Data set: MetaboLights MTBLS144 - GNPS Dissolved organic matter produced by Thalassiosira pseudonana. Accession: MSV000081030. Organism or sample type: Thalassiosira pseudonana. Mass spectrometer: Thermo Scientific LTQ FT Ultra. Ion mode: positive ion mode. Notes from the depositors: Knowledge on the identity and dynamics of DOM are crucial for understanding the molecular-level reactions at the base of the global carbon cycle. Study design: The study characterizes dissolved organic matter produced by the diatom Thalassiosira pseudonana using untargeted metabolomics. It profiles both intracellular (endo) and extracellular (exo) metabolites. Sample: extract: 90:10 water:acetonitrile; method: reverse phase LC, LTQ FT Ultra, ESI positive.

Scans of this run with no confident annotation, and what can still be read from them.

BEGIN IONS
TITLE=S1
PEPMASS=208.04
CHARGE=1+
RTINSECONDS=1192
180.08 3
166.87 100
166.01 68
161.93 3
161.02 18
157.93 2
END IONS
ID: Likely inorganic or metal-containing ion. A better scan would help confirm this.

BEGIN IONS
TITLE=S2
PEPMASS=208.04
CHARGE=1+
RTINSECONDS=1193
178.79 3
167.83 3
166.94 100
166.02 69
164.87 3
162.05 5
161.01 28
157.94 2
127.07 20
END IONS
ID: Likely inorganic or metal-containing ion. A better scan would help confirm this.

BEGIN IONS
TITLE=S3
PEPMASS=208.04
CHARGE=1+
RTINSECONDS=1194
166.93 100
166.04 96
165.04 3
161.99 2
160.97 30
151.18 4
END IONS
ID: Likely inorganic or metal-containing ion.

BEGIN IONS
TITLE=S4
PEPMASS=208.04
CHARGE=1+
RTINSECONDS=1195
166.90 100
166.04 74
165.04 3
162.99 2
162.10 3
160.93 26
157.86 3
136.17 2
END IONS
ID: Likely inorganic or metal-containing ion. A better scan would help confirm this.

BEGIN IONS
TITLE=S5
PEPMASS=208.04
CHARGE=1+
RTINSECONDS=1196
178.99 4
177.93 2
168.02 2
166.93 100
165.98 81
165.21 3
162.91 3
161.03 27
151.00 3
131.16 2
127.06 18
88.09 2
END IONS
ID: Likely inorganic or metal-containing ion. A better scan would help confirm this.

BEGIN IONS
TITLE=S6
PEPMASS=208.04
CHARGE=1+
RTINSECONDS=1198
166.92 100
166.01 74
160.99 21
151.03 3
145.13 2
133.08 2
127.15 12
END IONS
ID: Likely inorganic or metal-containing ion. A better scan would help confirm this.

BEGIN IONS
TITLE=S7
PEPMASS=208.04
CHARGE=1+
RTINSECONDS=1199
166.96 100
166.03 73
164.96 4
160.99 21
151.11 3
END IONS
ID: Likely inorganic or metal-containing ion. A better scan would help confirm this.

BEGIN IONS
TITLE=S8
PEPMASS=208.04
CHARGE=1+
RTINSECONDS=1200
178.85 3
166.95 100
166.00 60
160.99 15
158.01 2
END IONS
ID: Likely inorganic or metal-containing ion. A better scan would help confirm this.
